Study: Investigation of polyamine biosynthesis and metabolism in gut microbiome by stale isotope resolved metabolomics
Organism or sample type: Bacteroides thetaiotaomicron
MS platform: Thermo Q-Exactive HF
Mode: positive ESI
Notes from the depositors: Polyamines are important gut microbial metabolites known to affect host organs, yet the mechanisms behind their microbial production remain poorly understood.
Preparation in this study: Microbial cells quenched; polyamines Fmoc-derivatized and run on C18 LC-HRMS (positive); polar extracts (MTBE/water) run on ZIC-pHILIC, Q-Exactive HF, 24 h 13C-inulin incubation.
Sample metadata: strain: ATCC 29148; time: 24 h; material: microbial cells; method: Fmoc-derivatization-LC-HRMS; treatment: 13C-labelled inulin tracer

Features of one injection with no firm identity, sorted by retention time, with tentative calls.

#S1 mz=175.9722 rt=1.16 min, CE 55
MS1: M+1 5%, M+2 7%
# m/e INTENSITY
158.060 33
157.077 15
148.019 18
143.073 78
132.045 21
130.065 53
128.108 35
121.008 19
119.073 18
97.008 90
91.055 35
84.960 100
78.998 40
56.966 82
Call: No confident match or formula.

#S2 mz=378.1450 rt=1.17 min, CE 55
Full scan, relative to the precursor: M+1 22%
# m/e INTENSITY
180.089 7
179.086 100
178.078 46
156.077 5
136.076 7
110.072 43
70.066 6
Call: Tentatively O=C(NC(Cc1cnc[nH]1)C(=O)O)OCC1c2ccccc2-c2ccccc21 or a related isomer (C21H19N3O4, [M+H]+).
Assigned peaks: m/z 179.086 C14H11+; m/z 178.078 C14H10+•; m/z 156.077 C6H10N3O2+; m/z 136.076 C8H10NO+; m/z 110.072 C5H8N3+; m/z 70.066 C4H8N+
Chance of each structure for C21H19N3O4 [M+H]+: O=C(NC(Cc1cnc[nH]1)C(=O)O)OCC1c2ccccc2-c2ccccc21: 0.35; NC(Cc1cnc[nH]1)(C(=O)O)C(=O)OCC1c2ccccc2-c2ccccc21: 0.04; O=C(NC(Cc1ccn[nH]1)C(=O)O)OCC1c2ccccc2-c2ccccc21: 0.04; O=C(NC(Cn1cccn1)C(=O)O)OCC1c2ccccc2-c2ccccc21: 0.03; other: 0.54

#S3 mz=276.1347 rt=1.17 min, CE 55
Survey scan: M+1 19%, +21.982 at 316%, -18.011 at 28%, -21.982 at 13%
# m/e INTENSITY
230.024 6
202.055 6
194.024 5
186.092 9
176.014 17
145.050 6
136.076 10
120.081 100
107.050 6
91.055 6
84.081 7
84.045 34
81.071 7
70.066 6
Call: Best ion formula, uncertain: C14H18N3O3+.
Assigned peaks: m/z 186.092 C12H12NO+ loss of C2H6N2O2; m/z 136.076 C8H10NO+; m/z 120.081 C8H10N+; m/z 107.050 C7H7O+; m/z 91.055 C7H7+; m/z 84.081 C5H10N+; m/z 84.045 C4H6NO+; m/z 81.071 C6H9+; m/z 70.066 C4H8N+

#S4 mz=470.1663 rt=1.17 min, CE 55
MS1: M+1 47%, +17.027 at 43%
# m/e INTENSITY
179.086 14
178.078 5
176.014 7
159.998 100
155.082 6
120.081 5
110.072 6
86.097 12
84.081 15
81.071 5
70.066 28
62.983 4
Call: Small ions: 155.082 C7H11N2O2+, 120.081 C8H10N+, 110.072 C5H8N3+, 86.097 C5H12N+, 84.081 C5H10N+, 70.066 C4H8N+.

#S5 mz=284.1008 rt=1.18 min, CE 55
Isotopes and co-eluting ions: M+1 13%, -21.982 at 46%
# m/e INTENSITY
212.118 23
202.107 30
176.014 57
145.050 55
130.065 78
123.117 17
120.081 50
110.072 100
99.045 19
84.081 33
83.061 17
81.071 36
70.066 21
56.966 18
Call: Small ions: 130.065 C9H8N+, 120.081 C8H10N+, 110.072 C5H8N3+, 99.045 C5H7O2+, 84.081 C5H10N+, 83.061 C4H7N2+, 81.071 C6H9+, 70.066 C4H8N+.

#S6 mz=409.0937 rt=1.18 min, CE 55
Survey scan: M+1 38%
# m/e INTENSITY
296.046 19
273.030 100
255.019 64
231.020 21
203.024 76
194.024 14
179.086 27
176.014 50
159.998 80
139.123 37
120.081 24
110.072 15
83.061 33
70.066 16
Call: Small ions: 139.123 C8H15N2+, 120.081 C8H10N+, 110.072 C5H8N3+, 83.061 C4H7N2+.

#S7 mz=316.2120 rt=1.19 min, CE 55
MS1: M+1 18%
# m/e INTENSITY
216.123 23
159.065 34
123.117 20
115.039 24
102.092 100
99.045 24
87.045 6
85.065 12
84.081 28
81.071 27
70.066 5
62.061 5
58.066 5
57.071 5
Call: [M+H]+ of C16H29NO5; best candidate, uncertain: COC(=O)CCC(=O)OCCN1C(C)(C)CC(O)CC1(C)C.
Assigned peaks: m/z 216.123 C10H18NO4+; m/z 159.065 C7H11O4+; m/z 123.117 C9H15+; m/z 115.039 C5H7O3+; m/z 102.092 C5H12NO+; m/z 99.045 C5H7O2+; m/z 87.045 C4H7O2+; m/z 85.065 C5H9O+; m/z 84.081 C5H10N+; m/z 81.071 C6H9+; m/z 70.066 C4H8N+; m/z 62.061 C2H8NO+; m/z 58.066 C3H8N+; m/z 57.071 C4H9+
Chance of each structure for C16H29NO5 [M+H]+: COC(=O)CCC(=O)OCCN1C(C)(C)CC(O)CC1(C)C: 0.54; CC1(C)CC(O)CC(C)(C)N1CCOC(=O)CCCC(=O)O (in silico): 0.04; other: 0.42

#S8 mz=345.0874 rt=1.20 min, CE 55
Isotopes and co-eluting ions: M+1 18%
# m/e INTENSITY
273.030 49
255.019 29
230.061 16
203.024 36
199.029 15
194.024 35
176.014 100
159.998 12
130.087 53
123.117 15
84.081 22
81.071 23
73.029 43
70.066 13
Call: Losses from the precursor: C6H10O4 to 199.029. Small ions: 130.087 C6H12NO2+, 84.081 C5H10N+, 81.071 C6H9+, 73.029 C3H5O2+, 70.066 C4H8N+. Candidate ion formulas, none certain: C20H13N2O4+ 0.69. The first would be C20H12N2O4 as [M+H]+.

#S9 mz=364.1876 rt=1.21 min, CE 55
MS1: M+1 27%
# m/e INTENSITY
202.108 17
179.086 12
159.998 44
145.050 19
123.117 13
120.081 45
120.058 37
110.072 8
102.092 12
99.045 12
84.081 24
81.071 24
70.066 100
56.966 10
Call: Small ions: 123.117 C9H15+, 120.081 C8H10N+, 110.072 C5H8N3+, 102.092 C5H12NO+, 99.045 C5H7O2+, 84.081 C5H10N+, 81.071 C6H9+, 70.066 C4H8N+.

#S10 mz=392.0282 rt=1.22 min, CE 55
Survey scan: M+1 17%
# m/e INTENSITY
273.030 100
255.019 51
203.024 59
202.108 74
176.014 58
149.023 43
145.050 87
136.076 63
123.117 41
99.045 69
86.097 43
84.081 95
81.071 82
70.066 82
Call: Small ions: 149.023 C8H5O3+, 136.076 C8H10NO+, 123.117 C9H15+, 99.045 C5H7O2+, 86.097 C5H12N+, 84.081 C5H10N+, 81.071 C6H9+, 70.066 C4H8N+.

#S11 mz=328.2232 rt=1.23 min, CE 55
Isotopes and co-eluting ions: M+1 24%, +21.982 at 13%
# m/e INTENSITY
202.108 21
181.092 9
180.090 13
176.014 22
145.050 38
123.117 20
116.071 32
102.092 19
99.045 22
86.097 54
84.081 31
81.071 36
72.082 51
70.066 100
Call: Best ion formula, uncertain: C16H30N3O4+. A better scan would help confirm this.
Assigned peaks: m/z 202.108 C9H16NO4+; m/z 180.090 C9H12N2O2+•; m/z 145.050 C6H9O4+; m/z 123.117 C9H15+; m/z 116.071 C5H10NO2+; m/z 102.092 C5H12NO+; m/z 99.045 C5H7O2+; m/z 86.097 C5H12N+; m/z 84.081 C5H10N+; m/z 81.071 C6H9+; m/z 72.082 C4H10N+; m/z 70.066 C4H8N+
Chance of each structure for C16H29N3O4 [M+H]+: Leu-Val-Pro, CC(C)CC(N)C(=O)NC(C(=O)N1CCCC1C(=O)O)C(C)C: 0.09; Val-Ile-Pro, CCC(C)C(NC(=O)C(N)C(C)C)C(=O)N1CCCC1C(=O)O: 0.04; Ile-Val-Pro, CCC(C)C(N)C(=O)NC(C(=O)N1CCCC1C(=O)O)C(C)C: 0.04; other: 0.83

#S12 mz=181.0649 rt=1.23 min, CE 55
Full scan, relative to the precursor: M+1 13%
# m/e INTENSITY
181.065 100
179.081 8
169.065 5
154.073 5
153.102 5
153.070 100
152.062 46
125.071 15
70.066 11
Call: Losses from the precursor: CO to 153.070. Small ions: 70.066 C4H8N+.

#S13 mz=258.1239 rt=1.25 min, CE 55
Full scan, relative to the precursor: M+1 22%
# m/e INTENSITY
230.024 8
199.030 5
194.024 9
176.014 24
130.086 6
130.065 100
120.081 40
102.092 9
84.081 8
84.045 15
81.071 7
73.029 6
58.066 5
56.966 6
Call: Candidate ion formulas, none certain: C14H16N3O2+ 0.82. The first would be C14H15N3O2 as [M+H]+. If C14H16N3O2+: peaks explained: 130.086 C6H12NO2+, 130.065 C9H8N+, 120.081 C8H10N+, 84.081 C5H10N+, 84.045 C4H6NO+, 81.071 C6H9+, 73.029 C3H5O2+, 58.066 C3H8N+.

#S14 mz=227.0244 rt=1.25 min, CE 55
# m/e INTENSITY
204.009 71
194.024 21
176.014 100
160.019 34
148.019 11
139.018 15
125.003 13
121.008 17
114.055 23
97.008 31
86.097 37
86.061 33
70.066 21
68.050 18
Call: No confident match or formula. The spectrum may be mixed.

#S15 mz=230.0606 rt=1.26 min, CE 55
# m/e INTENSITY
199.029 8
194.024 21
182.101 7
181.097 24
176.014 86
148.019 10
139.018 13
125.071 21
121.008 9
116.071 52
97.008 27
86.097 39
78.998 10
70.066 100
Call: Small ions: 125.071 C6H9N2O+, 116.071 C5H10NO2+, 70.066 C4H8N+.

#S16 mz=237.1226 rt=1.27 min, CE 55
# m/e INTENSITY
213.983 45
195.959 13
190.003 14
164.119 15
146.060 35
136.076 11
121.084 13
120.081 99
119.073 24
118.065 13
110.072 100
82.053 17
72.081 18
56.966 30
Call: Losses from the precursor: C3H9NO2 to 146.060. Small ions: 164.119 C9H14N3+, 136.076 C8H10NO+, 120.081 C8H10N+, 118.065 C8H8N+, 72.081 C4H10N+. The spectrum may be mixed.

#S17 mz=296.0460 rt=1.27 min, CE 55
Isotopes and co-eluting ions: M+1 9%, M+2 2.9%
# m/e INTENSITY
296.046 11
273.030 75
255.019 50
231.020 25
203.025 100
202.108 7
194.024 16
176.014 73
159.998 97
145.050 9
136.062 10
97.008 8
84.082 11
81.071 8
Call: Small ions: 136.062 C5H6N5+, 84.082 C5H10N+, 81.071 C6H9+.

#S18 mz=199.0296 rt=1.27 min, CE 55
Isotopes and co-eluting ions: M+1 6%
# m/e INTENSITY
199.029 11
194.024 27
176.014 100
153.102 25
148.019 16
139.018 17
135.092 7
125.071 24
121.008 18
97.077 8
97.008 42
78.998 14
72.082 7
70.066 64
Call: Unknown.

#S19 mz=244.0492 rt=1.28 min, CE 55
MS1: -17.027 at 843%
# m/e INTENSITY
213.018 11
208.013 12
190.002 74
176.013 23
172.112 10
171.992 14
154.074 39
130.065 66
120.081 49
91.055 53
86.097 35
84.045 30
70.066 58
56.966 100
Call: Small ions: 91.055 C7H7+, 86.097 C5H12N+, 84.045 C4H6NO+, 70.066 C4H8N+.

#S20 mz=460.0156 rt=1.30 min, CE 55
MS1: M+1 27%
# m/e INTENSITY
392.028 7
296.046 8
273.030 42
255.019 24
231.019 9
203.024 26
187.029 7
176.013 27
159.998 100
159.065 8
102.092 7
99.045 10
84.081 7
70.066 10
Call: Small ions: 102.092 C5H12NO+, 99.045 C5H7O2+, 84.081 C5H10N+.

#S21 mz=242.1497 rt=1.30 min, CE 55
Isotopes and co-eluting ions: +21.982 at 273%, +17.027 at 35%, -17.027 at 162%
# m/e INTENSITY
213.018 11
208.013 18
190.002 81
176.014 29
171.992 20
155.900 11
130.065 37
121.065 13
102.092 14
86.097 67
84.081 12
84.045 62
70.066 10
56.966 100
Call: Best ion formula, uncertain: C11H20N3O3+. Another ion of the same compound would help confirm this. Much of the strong signal is not assigned to this ion.

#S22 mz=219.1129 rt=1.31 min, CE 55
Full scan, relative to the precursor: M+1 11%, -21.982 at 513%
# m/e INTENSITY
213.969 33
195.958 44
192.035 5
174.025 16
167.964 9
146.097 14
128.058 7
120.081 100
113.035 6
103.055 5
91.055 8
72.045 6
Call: Likely formula C12H14N2O2 ([M+H]+, ion C12H15N2O2+).
Assigned peaks: m/z 146.097 C10H12N+ loss of C2H3NO2; m/z 120.081 C8H10N+ loss of C4H5NO2; m/z 113.035 C4H5N2O2+; m/z 103.055 C8H7+; m/z 91.055 C7H7+; m/z 72.045 C3H6NO+
Chance of each structure for C12H14N2O2 [M+H]+: Cyclo(L-Phe-Ala), CC1NC(=O)C(Cc2ccccc2)NC1=O: 0.22; other: 0.78

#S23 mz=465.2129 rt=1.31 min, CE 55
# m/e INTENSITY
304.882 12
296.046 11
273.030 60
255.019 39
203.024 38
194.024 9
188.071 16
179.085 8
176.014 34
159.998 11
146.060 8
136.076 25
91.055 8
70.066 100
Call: Small ions: 146.060 C9H8NO+, 136.076 C8H10NO+, 91.055 C7H7+, 70.066 C4H8N+. The spectrum may be mixed.

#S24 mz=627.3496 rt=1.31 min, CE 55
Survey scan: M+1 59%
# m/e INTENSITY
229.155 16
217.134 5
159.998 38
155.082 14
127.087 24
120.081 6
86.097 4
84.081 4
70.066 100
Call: Small ions: 155.082 C7H11N2O2+, 127.087 C6H11N2O+, 120.081 C8H10N+, 70.066 C4H8N+.

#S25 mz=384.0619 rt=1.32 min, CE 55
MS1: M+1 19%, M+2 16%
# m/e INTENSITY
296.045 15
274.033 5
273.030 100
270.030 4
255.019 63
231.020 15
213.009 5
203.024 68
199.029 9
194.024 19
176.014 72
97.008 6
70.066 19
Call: Losses from the precursor: C5H7NO3 to 255.019. Small ions: 70.066 C4H8N+.

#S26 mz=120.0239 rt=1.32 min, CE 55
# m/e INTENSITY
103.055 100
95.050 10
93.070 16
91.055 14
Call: Not annotated. The spectrum may be mixed.

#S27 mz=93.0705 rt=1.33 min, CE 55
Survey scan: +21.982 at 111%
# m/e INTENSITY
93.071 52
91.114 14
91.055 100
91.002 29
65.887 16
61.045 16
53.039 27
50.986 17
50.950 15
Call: Losses from the precursor: CH4O to 61.045. Small ions: 91.055 C7H7+.

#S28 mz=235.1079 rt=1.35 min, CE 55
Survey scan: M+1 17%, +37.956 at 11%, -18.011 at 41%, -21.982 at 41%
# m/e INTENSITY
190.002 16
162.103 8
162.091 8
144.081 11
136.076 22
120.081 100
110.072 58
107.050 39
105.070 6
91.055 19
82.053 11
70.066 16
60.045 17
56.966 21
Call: Best ion formula, uncertain: C12H15N2O3+.
Assigned peaks: m/z 162.091 C10H12NO+ loss of C2H3NO2; m/z 144.081 C10H10N+ loss of C2H5NO3; m/z 136.076 C8H10NO+ loss of C4H5NO2; m/z 120.081 C8H10N+; m/z 107.050 C7H7O+; m/z 105.070 C8H9+; m/z 91.055 C7H7+; m/z 70.066 C4H8N+; m/z 60.045 C2H6NO+
Chance of each structure for C12H14N2O3 [M+H]+: CYCLO(-PHE-SER), O=C1NC(Cc2ccccc2)C(=O)NC1CO: 0.20; cyclo(L-Tyr-Ala), CC1NC(=O)C(Cc2ccc(O)cc2)NC1=O: 0.03; other: 0.77

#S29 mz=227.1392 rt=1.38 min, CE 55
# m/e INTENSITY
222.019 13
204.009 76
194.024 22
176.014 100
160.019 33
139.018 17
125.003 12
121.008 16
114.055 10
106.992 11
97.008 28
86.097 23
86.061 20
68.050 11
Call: Likely formula C11H18N2O3 ([M+H]+, ion C11H19N2O3+). Much of the strong signal is not assigned to this ion. The spectrum may be mixed.
